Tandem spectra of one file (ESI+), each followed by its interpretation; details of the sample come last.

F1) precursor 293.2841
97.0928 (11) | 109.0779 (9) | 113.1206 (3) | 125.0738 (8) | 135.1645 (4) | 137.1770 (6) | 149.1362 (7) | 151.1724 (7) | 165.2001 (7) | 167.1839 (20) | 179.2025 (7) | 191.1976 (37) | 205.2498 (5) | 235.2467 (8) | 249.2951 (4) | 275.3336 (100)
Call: Composition C20H37O+; not identified further. This scan alone may not settle the call. Much of the strong signal is not assigned to this ion. RT = 29.6 min

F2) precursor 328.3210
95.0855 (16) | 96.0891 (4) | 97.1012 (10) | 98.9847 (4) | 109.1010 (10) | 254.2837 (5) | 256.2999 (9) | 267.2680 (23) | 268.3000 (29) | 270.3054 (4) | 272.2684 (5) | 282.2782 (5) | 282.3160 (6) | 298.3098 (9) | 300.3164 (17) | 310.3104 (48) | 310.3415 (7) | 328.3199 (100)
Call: Ion C20H42NO2+, likely [M+H]+ of C20H41NO2; structure open. (p = 0.80). RT = 29.6 min.
Ranked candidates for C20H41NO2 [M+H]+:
0.13 NAE 18:0, CCCCCCCCCCCCCCCCCC(=O)NCCO
0.87 something else
Annotated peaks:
m/z 95.0855 C7H11+
m/z 97.1012 C7H13+
m/z 109.1010 C8H13+
m/z 254.2837 C17H36N+ (loss of C3H6O2)
m/z 256.2999 C17H38N+ (loss of C3H4O2)
m/z 267.2680 C18H35O+ (loss of C2H7NO)
m/z 268.3000 C18H38N+ (loss of C2H4O2)
m/z 282.2782 C18H36NO+ (loss of C2H6O)
m/z 282.3160 C19H40N+ (loss of CH2O2)
m/z 298.3098 C19H40NO+ (loss of CH2O)
m/z 310.3104 C20H40NO+ (loss of H2O)
m/z 328.3199 C20H42NO2+ precursor

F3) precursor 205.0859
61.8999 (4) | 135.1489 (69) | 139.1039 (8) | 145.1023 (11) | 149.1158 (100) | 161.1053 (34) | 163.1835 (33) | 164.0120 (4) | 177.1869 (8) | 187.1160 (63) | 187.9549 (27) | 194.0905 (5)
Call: Composition C12H13O3+; not identified further. This scan alone may not settle the call. Much of the strong signal is not assigned to this ion. RT = 29.7 min

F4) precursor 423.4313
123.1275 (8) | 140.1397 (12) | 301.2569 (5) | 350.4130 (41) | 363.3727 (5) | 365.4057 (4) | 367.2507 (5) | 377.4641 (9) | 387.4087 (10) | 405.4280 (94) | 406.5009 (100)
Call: Composition C27H55N2O+; not identified further. This scan alone may not settle the call. Much of the strong signal is not assigned to this ion. RT = 29.8 min

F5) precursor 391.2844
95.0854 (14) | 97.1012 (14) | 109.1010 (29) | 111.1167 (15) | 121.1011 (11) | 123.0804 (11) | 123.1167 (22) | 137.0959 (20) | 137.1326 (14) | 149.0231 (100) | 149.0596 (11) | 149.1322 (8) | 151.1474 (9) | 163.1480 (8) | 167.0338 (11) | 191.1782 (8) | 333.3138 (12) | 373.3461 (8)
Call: Ion C24H39O4+, likely [M+H]+ of C24H38O4; structure open. This scan alone may not settle the call. (p = 0.87). RT = 29.9 min.
Annotated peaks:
m/z 95.0854 C7H11+
m/z 97.1012 C7H13+
m/z 109.1010 C8H13+
m/z 111.1167 C8H15+
m/z 121.1011 C9H13+
m/z 123.0804 C8H11O+
m/z 123.1167 C9H15+
m/z 137.0959 C9H13O+
m/z 137.1326 C10H17+
m/z 149.0231 C8H5O3+
m/z 149.0596 C9H9O2+
m/z 149.1322 C11H17+
m/z 151.1474 C11H19+
m/z 163.1480 C12H19+
m/z 167.0338 C8H7O4+
m/z 191.1782 C14H23+

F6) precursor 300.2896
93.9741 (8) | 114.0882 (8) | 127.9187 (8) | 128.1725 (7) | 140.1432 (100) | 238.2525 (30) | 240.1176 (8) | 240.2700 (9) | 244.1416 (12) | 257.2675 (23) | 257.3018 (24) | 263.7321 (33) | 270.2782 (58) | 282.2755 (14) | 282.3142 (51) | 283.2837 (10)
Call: Ion formula probably C18H38NO2+. (p = 0.83). RT = 30.0 min.
Annotated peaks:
m/z 140.1432 C9H18N+ (loss of C9H20O2)
m/z 238.2525 C16H32N+ (loss of C2H6O2)
m/z 240.2700 C16H34N+ (loss of C2H4O2)
m/z 270.2782 C17H36NO+ (loss of CH2O)

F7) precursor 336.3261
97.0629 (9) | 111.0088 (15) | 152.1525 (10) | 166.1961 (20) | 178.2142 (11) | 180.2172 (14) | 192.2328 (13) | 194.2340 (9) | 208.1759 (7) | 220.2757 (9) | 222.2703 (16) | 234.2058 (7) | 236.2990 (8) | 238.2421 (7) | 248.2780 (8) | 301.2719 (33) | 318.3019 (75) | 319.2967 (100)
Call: Composition C22H42NO+; not identified further. This scan alone may not settle the call. RT = 30.2 min

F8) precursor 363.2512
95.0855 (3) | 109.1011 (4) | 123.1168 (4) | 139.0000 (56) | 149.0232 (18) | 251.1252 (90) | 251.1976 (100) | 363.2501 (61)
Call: [M+Na]+ of C20H36O4; probably Bis(2-ethylhexyl), CCCCC(CC)COC(=O)C=CC(=O)OCC(CC)CCCC or a near isomer. (p = 0.74). RT = 30.3 min.
Ranked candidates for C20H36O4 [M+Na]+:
0.37 Bis(2-ethylhexyl), CCCCC(CC)COC(=O)C=CC(=O)OCC(CC)CCCC
0.07 2-Butenedioic acid (2Z)-, dioctyl ester, CCCCCCCCOC(=O)C=CC(=O)OCCCCCCCC
0.03 bis(6-methylheptyl) (Z)-but-2-enedioate, CC(C)CCCCCOC(=O)C=CC(=O)OCCCCCC(C)C
0.53 something else
Annotated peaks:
m/z 109.1011 C8H13+
m/z 139.0000 C4H4NaO4+
m/z 251.1252 C12H20NaO4+ (loss of C8H16)
m/z 363.2501 C20H36NaO4+ precursor

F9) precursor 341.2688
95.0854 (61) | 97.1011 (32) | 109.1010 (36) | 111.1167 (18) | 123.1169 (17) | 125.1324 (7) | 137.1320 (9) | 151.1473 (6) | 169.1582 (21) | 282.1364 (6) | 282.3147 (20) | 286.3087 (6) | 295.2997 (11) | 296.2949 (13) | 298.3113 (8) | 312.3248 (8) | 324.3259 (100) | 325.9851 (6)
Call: Ion formula probably C20H37O4+. (p = 0.58). RT = 30.3 min.
Annotated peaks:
m/z 95.0854 C7H11+
m/z 97.1011 C7H13+
m/z 109.1010 C8H13+
m/z 111.1167 C8H15+
m/z 123.1169 C9H15+
m/z 125.1324 C9H17+
m/z 137.1320 C10H17+
m/z 151.1473 C11H19+ (loss of C9H18O4)
m/z 169.1582 C11H21O+ (loss of C9H16O3)

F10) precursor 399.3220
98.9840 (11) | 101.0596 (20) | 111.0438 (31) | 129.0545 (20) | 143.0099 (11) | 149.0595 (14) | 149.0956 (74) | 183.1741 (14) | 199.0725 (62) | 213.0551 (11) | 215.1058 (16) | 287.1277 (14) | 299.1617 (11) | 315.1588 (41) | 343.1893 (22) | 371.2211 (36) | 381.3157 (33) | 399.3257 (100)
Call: No confident formula. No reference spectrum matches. RT = 30.4 min

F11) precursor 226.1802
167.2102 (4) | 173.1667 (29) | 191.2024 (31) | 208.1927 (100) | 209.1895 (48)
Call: Composition C13H24NO2+; not identified further. This scan alone may not settle the call. Much of the strong signal is not assigned to this ion. RT = 30.4 min

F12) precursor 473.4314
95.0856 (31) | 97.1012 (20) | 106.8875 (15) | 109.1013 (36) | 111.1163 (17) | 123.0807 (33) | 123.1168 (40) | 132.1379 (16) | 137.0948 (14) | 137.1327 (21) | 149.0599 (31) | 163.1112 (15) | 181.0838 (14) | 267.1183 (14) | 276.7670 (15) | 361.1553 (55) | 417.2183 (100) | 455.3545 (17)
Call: Small ions: 137.1327 C10H17+, 132.1379 C7H18NO+, 123.1168 C9H15+, 111.1163 C8H15+, 109.1013 C8H13+, 97.1012 C7H13+, 95.0856 C7H11+. No confident formula. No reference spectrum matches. RT = 30.4 min

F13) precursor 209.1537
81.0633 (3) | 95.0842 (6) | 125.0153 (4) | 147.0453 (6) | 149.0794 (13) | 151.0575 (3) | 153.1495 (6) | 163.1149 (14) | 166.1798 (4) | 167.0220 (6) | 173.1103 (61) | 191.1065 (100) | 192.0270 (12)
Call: Composition C13H21O2+; not identified further. This scan alone may not settle the call. Much of the strong signal is not assigned to this ion. RT = 30.5 min

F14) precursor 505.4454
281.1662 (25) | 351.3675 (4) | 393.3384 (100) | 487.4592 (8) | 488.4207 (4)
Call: Tentative formulas, best first: C35H57N2+ (42% of fragment height); C30H57N4O2+ (47% of fragment height). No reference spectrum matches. RT = 30.7 min

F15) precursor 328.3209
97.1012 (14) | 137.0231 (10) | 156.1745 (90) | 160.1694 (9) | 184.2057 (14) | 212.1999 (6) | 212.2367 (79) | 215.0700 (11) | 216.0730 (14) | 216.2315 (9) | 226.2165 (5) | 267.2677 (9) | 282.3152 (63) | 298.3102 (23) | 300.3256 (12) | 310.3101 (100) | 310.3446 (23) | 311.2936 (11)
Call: [M+H]+ of C20H41NO2; probably NAE 18:0, CCCCCCCCCCCCCCCCCC(=O)NCCO or a near isomer. (p = 0.81). RT = 30.7 min.
Ranked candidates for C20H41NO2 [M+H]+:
0.33 NAE 18:0, CCCCCCCCCCCCCCCCCC(=O)NCCO
0.67 something else
Annotated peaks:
m/z 97.1012 C7H13+
m/z 156.1745 C10H22N+ (loss of C10H20O2)
m/z 160.1694 C9H22NO+ (loss of C11H20O)
m/z 184.2057 C12H26N+ (loss of C8H16O2)
m/z 212.1999 C13H26NO+ (loss of C7H16O)
m/z 212.2367 C14H30N+ (loss of C6H12O2)
m/z 216.2315 C13H30NO+ (loss of C7H12O)
m/z 226.2165 C14H28NO+ (loss of C6H14O)
m/z 267.2677 C18H35O+ (loss of C2H7NO)
m/z 282.3152 C19H40N+ (loss of CH2O2)
m/z 298.3102 C19H40NO+ (loss of CH2O)
m/z 300.3256 C19H42NO+ (loss of CO)
m/z 310.3101 C20H40NO+ (loss of H2O)
m/z 311.2936 C20H39O2+ (loss of NH3)

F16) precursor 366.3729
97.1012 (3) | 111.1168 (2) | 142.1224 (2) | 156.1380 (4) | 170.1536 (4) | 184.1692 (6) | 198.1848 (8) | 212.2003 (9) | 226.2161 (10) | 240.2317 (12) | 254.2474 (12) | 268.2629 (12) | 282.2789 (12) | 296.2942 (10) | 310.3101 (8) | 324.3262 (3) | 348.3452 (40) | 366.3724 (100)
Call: Composition C24H48NO+; not identified further. Class: Fatty Acyls. (p = 1.00). RT = 30.7 min.
Annotated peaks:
m/z 97.1012 C7H13+
m/z 111.1168 C8H15+
m/z 142.1224 C8H16NO+
m/z 156.1380 C9H18NO+
m/z 170.1536 C10H20NO+ (loss of C14H28)
m/z 184.1692 C11H22NO+ (loss of C13H26)
m/z 198.1848 C12H24NO+ (loss of C12H24)
m/z 212.2003 C13H26NO+ (loss of C11H22)
m/z 226.2161 C14H28NO+ (loss of C10H20)
m/z 240.2317 C15H30NO+ (loss of C9H18)
m/z 254.2474 C16H32NO+ (loss of C8H16)
m/z 268.2629 C17H34NO+ (loss of C7H14)
m/z 282.2789 C18H36NO+ (loss of C6H12)
m/z 296.2942 C19H38NO+ (loss of C5H10)
m/z 310.3101 C20H40NO+ (loss of C4H8)
m/z 324.3262 C21H42NO+ (loss of C3H6)
m/z 366.3724 C24H48NO+ precursor

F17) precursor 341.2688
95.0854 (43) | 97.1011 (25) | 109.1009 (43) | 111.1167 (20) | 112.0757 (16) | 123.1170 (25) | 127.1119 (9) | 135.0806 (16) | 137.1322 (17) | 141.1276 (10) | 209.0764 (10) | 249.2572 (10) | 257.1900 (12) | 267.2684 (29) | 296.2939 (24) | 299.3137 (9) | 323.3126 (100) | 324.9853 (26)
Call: Losses from the precursor: C2H2O3 to 267.2684. Small ions: 123.1170 C9H15+, 111.1167 C8H15+, 97.1011 C7H13+. No confident formula. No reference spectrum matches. RT = 30.8 min

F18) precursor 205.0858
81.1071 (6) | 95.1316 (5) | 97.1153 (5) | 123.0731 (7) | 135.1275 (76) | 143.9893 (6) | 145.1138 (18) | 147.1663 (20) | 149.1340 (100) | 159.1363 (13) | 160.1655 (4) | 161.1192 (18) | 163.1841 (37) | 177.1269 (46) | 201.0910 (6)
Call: Composition C12H13O3+; not identified further. This scan alone may not settle the call. Much of the strong signal is not assigned to this ion. RT = 30.8 min

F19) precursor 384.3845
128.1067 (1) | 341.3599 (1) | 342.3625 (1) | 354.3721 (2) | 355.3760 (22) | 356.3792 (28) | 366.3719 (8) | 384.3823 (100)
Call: Ion formula probably C24H50NO2+. RT = 30.8 min

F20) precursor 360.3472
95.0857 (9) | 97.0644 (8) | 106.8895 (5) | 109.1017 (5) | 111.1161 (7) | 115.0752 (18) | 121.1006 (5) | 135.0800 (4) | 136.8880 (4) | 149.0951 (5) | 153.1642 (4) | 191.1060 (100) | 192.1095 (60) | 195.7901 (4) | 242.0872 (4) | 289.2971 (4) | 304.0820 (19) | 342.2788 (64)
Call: Small ions: 111.1161 C8H15+, 109.1017 C8H13+, 95.0857 C7H11+. No confident formula. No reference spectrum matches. RT = 30.9 min

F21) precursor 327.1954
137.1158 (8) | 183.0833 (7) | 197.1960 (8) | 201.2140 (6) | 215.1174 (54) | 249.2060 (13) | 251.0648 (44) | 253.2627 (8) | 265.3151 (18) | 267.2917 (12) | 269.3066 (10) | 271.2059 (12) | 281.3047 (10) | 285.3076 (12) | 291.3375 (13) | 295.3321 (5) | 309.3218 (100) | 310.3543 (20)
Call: Composition C21H27O3+; not identified further. This scan alone may not settle the call. RT = 31.1 min

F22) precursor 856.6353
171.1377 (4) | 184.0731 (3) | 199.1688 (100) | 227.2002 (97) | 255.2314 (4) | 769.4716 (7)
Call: Ion C44H90NO14+, likely [M+NH4]+ of C44H86O14; structure open. (p = 0.75). RT = 31.1 min.
Ranked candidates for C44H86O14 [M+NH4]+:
0.45 CCCCCCCCCCCC(=O)OCCOCCOCCOCCOCCOCCOCCOCCOCCOCCOCCOC(=O)CCCCCCCCC
0.55 something else
Annotated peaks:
m/z 171.1377 C10H19O2+
m/z 199.1688 C12H23O2+
m/z 227.2002 C14H27O2+

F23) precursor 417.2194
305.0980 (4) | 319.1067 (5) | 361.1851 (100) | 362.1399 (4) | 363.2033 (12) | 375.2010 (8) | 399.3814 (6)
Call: Tentative formulas, best first: C23H33N2O3S+ (67% of fragment height). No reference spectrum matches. RT = 31.2 min

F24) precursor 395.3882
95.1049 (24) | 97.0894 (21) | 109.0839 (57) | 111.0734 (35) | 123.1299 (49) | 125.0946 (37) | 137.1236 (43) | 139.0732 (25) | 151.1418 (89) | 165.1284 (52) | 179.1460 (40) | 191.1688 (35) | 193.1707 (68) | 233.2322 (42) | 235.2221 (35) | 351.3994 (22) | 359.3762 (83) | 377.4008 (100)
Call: Composition C26H51O2+; not identified further. This scan alone may not settle the call. Much of the strong signal is not assigned to this ion. RT = 31.5 min

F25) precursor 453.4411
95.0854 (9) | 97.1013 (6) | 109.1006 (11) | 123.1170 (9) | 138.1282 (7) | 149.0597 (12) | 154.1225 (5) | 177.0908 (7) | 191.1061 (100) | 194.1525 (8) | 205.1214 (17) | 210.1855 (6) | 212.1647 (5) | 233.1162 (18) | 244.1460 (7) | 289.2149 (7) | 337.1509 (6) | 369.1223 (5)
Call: Small ions: 138.1282 C9H16N+, 123.1170 C9H15+, 97.1013 C7H13+. No confident formula. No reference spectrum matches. RT = 31.8 min

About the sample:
Species: Homo sapiens
MS platform: LTQ Orbitrap Velos
Study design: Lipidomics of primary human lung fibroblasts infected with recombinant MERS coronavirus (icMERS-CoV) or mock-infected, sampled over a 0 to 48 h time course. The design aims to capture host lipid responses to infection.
Sample metadata: method: lipidomics LC-MS/MS, HSST3 column, positive mode; treatment: mock infection (control); material: primary lung fibroblasts; time: 24 h
Dataset: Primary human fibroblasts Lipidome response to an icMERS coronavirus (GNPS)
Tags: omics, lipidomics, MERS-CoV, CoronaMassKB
